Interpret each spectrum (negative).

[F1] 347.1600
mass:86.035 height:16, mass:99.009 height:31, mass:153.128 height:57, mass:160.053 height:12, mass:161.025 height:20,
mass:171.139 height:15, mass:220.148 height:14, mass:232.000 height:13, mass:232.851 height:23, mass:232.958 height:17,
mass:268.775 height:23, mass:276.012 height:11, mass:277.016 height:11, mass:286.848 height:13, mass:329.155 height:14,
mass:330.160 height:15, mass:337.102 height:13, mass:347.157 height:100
No confident formula. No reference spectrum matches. Retention 4.6 min. Collision energy 15.

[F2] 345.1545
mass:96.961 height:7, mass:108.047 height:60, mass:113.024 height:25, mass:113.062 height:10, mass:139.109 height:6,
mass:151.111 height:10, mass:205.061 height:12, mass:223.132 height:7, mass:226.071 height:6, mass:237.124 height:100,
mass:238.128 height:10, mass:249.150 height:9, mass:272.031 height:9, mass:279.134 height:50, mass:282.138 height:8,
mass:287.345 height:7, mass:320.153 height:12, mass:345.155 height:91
Tentative composition C16H25O8-. This scan alone may not settle the call. Much of the strong signal is not assigned to this ion. Retention 4.7 min. Collision energy 15.

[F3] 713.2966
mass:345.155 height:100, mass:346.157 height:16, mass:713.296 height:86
Ranked ion formulas (unconfirmed): C29H49N2O18- (score 0.33, explains 100%); C31H54O14PS- (score 0.19, explains 100%). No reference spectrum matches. Retention 4.9 min. Collision energy 15.

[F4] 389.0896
mass:79.958 height:30, mass:152.013 height:17, mass:166.026 height:25, mass:167.033 height:38, mass:180.043 height:72,
mass:218.094 height:35, mass:233.083 height:20 assignment:C13H13O4-, mass:234.088 height:18, mass:235.096 height:63 assignment:C13H15O4-, mass:236.102 height:16,
mass:248.105 height:15, mass:250.122 height:36, mass:263.128 height:20 assignment:C15H19O4-, mass:265.146 height:13 assignment:C15H21O4-, mass:267.136 height:17,
mass:307.118 height:40 assignment:C16H19O6-, mass:345.151 height:19, mass:389.090 height:100 assignment:C16H21O9S- (precursor)
Tentative composition C16H21O9S-. Retention 4.9 min. Collision energy 15.

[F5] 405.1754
mass:73.030 height:9 assignment:C3H5O2-, mass:96.960 height:10, mass:99.008 height:13 assignment:C4H3O3-, mass:155.108 height:12 assignment:C9H15O2-, mass:156.045 height:10,
mass:180.031 height:11, mass:212.005 height:13, mass:225.065 height:14, mass:229.109 height:12 assignment:C11H17O5-, mass:234.013 height:10,
mass:258.112 height:100, mass:264.074 height:12, mass:269.054 height:12 assignment:C8H13O10-, mass:294.052 height:9, mass:314.031 height:10,
mass:356.254 height:11, mass:360.056 height:10, mass:405.181 height:16 assignment:C18H29O10- (precursor)
Tentative composition C18H29O10-. This scan alone may not settle the call. Retention 5.0 min. Collision energy 15.

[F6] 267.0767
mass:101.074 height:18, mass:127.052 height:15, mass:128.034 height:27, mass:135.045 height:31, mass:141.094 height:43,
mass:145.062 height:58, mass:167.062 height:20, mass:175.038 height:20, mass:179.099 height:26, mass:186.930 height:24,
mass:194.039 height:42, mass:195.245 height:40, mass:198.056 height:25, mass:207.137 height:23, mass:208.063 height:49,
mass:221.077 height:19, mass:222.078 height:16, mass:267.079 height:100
Tentative composition C15H11N2O3-. This scan alone may not settle the call. Retention 5.0 min. Collision energy 15.

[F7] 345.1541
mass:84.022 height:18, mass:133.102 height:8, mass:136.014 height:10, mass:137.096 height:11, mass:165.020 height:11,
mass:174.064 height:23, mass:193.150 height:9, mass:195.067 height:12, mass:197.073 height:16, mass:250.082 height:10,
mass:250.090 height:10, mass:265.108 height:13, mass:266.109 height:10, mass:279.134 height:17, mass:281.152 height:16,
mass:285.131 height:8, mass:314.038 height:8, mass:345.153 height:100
Ion formula C16H25O8-; adduct and structure open. This scan alone may not settle the call. Retention 5.1 min. Collision energy 15.

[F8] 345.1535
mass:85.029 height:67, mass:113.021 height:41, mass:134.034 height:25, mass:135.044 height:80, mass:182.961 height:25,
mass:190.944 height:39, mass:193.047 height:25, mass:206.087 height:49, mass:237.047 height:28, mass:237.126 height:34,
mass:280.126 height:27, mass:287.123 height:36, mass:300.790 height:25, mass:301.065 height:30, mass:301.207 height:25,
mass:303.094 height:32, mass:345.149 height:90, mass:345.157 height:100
Tentative composition C16H25O8-. This scan alone may not settle the call. Much of the strong signal is not assigned to this ion. Retention 5.4 min. Collision energy 15.

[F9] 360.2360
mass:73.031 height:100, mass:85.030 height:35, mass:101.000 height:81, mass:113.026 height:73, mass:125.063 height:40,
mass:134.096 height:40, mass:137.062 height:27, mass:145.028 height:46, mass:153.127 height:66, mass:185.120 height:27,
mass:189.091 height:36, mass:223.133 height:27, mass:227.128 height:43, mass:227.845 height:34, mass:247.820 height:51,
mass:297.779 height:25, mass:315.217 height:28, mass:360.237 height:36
Neutral losses: CH3NO to 315.217. No confident formula. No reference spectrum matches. Retention 5.4 min. Collision energy 15.

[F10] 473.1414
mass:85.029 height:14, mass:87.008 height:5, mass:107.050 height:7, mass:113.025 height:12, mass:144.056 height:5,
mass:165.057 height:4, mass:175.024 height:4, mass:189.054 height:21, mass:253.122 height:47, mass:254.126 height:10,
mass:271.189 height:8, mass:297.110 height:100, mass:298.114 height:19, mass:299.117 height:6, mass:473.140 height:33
Tentative composition C24H25O10-. This scan alone may not settle the call. Retention 5.5 min. Collision energy 15.

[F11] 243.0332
mass:68.922 height:5, mass:119.050 height:5 assignment:C8H7O-, mass:148.053 height:100, mass:149.056 height:6, mass:163.077 height:22 assignment:C10H11O2- (*Oc1ccc(CC=C)cc1OC)
[M-H]- of C10H12O5S, probably eugenol sulfate, C=CCc1ccc(OS(=O)(=O)O)c(OC)c1. Class: Organic sulfuric acids and derivatives. Retention 5.8 min. Collision energy 15.
Possible structures for C10H12O5S [M-H]- (probability): eugenol sulfate, C=CCc1ccc(OS(=O)(=O)O)c(OC)c1 0.71; other 0.29

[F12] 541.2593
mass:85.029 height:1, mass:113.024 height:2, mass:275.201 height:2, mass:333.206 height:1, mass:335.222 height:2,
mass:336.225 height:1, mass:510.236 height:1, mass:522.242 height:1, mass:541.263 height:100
Ranked ion formulas (unconfirmed): C27H42O9P- (score 0.38, explains 100%). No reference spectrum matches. Retention 6.2 min. Collision energy 15.

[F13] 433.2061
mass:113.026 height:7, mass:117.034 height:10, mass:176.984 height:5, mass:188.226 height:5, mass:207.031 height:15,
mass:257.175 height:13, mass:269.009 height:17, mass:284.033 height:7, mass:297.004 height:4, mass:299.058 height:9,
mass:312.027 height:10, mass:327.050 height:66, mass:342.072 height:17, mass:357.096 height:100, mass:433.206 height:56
Ion formula C20H33O10-; adduct and structure open. This scan alone may not settle the call. Much of the strong signal is not assigned to this ion. Retention 6.5 min. Collision energy 15.

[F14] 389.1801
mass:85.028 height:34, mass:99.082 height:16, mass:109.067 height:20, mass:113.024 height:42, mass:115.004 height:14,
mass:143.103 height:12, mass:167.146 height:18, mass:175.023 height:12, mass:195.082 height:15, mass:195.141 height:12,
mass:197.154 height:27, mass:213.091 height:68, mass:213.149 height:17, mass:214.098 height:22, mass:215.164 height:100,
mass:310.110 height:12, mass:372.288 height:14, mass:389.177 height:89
Neutral losses: C6H8O6 to 213.149. No confident formula. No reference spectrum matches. Retention 6.6 min. Collision energy 15.

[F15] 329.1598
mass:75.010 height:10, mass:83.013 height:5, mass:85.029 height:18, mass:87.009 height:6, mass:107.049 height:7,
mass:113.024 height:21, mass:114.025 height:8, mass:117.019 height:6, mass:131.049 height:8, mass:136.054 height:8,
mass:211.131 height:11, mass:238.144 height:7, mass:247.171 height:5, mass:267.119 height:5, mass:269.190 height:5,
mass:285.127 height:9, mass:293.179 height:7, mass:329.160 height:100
Tentative composition C16H25O7-. This scan alone may not settle the call. Retention 6.7 min. Collision energy 15.

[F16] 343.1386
mass:85.030 height:12 assignment:C4H5O2-, mass:95.014 height:5 assignment:C5H3O2-, mass:99.010 height:9 assignment:C4H3O3-, mass:113.025 height:15 assignment:C5H5O3-, mass:143.050 height:5 assignment:C10H7O-,
mass:167.108 height:100 assignment:C10H15O2-, mass:168.111 height:24, mass:169.124 height:40 assignment:C10H17O2-, mass:247.206 height:10, mass:253.119 height:6,
mass:253.125 height:12, mass:265.217 height:11, mass:292.202 height:8, mass:297.112 height:32, mass:298.113 height:9,
mass:309.209 height:14, mass:327.216 height:46, mass:328.222 height:8
Tentative composition C16H23O8-. Retention 6.8 min. Collision energy 15.

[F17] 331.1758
mass:71.014 height:4 assignment:C3H3O2-, mass:85.030 height:14 assignment:C4H5O2-, mass:87.008 height:2 assignment:C3H3O3-, mass:95.016 height:2, mass:113.024 height:12 assignment:C5H5O3-,
mass:141.133 height:2, mass:150.104 height:3, mass:151.114 height:2 assignment:C10H15O-, mass:153.128 height:6 assignment:C10H17O-, mass:155.144 height:3 assignment:C10H19O-,
mass:156.965 height:2, mass:184.133 height:2, mass:205.122 height:3 assignment:C13H17O2-, mass:245.115 height:2, mass:271.156 height:3 assignment:C14H23O5-,
mass:313.164 height:5 assignment:C16H25O6-, mass:317.116 height:2, mass:331.175 height:100 assignment:C16H27O7- (precursor)
Tentative composition C16H27O7-. Retention 7.1 min. Collision energy 15.

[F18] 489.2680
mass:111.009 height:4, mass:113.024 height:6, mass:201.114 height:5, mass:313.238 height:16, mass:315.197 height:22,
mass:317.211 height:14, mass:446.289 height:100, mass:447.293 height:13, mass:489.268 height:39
Ion formula C24H41O10-; adduct and structure open. This scan alone may not settle the call. Much of the strong signal is not assigned to this ion. Retention 7.3 min. Collision energy 15.

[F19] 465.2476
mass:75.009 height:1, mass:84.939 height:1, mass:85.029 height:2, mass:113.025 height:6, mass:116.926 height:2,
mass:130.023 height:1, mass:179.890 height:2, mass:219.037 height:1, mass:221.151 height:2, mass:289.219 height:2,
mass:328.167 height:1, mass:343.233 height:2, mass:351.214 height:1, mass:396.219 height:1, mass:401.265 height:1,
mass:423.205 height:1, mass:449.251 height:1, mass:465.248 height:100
Tentative composition C25H37O8-. This scan alone may not settle the call. Retention 7.4 min. Collision energy 15.

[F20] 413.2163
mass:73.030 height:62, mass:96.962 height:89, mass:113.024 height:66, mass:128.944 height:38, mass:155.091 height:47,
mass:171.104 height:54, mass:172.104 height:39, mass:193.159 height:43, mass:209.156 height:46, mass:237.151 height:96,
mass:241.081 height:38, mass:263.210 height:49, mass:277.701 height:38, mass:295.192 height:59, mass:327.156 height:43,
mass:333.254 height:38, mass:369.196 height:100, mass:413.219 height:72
Tentative composition C21H33O8-. This ion alone may not settle the call. Retention 7.4 min. Collision energy 15.

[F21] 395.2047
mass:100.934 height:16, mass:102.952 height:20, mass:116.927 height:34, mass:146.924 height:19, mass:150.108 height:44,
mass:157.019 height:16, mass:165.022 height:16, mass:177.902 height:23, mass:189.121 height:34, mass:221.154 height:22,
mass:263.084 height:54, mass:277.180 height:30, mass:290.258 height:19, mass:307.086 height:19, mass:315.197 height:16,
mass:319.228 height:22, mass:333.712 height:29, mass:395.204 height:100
Tentative composition C21H31O7-. This scan alone may not settle the call. Much of the strong signal is not assigned to this ion. Retention 7.7 min. Collision energy 15.

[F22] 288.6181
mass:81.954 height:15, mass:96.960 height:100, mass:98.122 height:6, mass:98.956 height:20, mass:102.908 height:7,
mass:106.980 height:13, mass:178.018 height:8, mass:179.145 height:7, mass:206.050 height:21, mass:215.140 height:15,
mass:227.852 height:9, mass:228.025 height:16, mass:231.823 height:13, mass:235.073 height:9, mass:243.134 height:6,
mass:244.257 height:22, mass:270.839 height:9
Likely multiply charged ion. This ion alone may not settle the call. The spectrum may be mixed. Retention 7.8 min. Collision energy 15.

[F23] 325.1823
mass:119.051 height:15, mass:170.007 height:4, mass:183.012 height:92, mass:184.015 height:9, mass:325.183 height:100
Ranked ion formulas (unconfirmed): C18H29O3S- (score 0.14, explains 52%). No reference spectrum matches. Retention 7.8 min. Collision energy 15.

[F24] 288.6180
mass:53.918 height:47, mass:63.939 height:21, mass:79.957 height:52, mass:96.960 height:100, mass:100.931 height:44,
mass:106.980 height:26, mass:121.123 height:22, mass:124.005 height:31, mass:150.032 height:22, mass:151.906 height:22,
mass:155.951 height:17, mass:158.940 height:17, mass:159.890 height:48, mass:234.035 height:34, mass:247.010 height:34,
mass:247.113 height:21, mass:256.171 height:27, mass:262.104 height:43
Likely inorganic or metal-containing ion. This scan alone may not settle the call. Retention 7.9 min. Collision energy 15.

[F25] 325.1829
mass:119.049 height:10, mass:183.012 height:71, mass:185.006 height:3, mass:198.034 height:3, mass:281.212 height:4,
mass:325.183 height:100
Reads as iron adduct ion (FeC12H33N2O4-). Retention 7.9 min. Collision energy 15.

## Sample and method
Acquired on: Waters SYNAPT G2-S
